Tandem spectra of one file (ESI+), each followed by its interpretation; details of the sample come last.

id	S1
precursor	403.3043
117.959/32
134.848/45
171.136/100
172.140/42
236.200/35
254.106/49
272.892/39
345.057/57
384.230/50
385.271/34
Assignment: Best ion formula, uncertain: C22H43O6+. This scan alone may not settle the call. Much of the strong signal is not assigned to this ion. tR 7.6 min.

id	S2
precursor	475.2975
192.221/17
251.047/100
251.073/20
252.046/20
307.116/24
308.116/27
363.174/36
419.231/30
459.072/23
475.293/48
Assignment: Best ion formula, uncertain: C28H44O4P+. tR 7.7 min.

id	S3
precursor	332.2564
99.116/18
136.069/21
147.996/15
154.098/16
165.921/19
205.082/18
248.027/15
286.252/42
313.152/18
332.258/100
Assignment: Mass differences fit CH2O2 to 286.252. No confident formula. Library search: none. tR 7.8 min.

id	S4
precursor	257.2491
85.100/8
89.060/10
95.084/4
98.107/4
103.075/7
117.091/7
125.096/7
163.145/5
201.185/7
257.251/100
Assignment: Mass differences fit C4H8 to 201.185. Low-mass fragments fit 89.060 C4H9O2+. No confident formula. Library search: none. tR 7.8 min.

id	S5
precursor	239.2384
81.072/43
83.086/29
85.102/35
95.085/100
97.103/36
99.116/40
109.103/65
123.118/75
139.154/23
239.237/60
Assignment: C16H31O+; most likely C16H30O as [M+H]+. No structure assigned. Confidence 0.80. tR 7.8 min.
Fragment ions: 239.237 precursor; 123.118 C9H15+; 109.103 C8H13+; 99.116 C7H15+; 97.103 C7H13+; 95.085 C7H11+; 85.102 C6H13+; 83.086 C6H11+

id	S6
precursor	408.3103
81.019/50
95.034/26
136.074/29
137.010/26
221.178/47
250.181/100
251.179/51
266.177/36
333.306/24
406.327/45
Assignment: Best ion formula, uncertain: C24H42NO4+. This scan alone may not settle the call. tR 7.8 min.

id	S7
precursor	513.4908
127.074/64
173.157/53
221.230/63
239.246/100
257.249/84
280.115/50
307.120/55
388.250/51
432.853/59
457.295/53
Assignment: Best ion formula, uncertain: C32H65O4+. This scan alone may not settle the call. Much of the strong signal is not assigned to this ion. tR 7.9 min.

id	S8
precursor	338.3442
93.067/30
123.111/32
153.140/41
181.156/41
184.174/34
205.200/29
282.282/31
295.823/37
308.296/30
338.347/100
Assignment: Mass differences fit C4H8 to 282.282. No confident formula. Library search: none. tR 7.9 min.

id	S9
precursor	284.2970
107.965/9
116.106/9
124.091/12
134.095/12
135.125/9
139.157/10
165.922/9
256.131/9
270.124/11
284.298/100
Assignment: Best ion formula, uncertain: C18H38NO+. tR 7.9 min.

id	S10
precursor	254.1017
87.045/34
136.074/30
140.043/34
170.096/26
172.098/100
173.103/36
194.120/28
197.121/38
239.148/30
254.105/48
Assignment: [M+Na]+ of C10H17NO5; best candidate, uncertain: 2-[acetyl(2-acetyloxyethyl)amino]ethyl acetate, CC(=O)OCCN(CCOC(C)=O)C(C)=O. tR 7.9 min.

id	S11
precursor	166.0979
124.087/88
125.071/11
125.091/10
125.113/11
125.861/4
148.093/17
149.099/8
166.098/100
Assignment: C8H12N3O+; most likely C8H11N3O as [M+H]+. No structure assigned. This scan alone may not settle the call. Confidence 0.85. tR 8.2 min.
Fragment ions: 166.098 precursor; 125.071 C6H9N2O+ (C2H3N lost); 124.087 C6H10N3+ (C2H2O lost)

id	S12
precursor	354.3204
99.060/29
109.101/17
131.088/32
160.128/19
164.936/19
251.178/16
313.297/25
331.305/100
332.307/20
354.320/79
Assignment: No confident formula. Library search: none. tR 8.2 min.

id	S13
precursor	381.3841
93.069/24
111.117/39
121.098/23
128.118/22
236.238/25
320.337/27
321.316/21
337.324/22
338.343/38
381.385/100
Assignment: Low-mass fragments fit 128.118 C6H14N3+, 111.117 C8H15+. No confident formula. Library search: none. tR 8.3 min.

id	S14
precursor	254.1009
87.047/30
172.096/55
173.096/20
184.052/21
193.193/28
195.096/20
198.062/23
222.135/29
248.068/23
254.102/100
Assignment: Likely 2-[acetyl(2-acetyloxyethyl)amino]ethyl acetate, CC(=O)OCCN(CCOC(C)=O)C(C)=O (C10H17NO5, [M+Na]+). tR 8.4 min.

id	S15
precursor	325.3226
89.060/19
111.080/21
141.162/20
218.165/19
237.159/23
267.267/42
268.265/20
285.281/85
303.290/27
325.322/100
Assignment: Low-mass fragments fit 89.060 C4H9O2+. No confident formula. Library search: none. tR 8.4 min.

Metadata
Acquired on: maXis
Run type: blank
Method: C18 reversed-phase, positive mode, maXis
Title: Skin of the Hadza - C18-LC-MS/MS Positive Polarity
Tags: food, honey, plants, environment
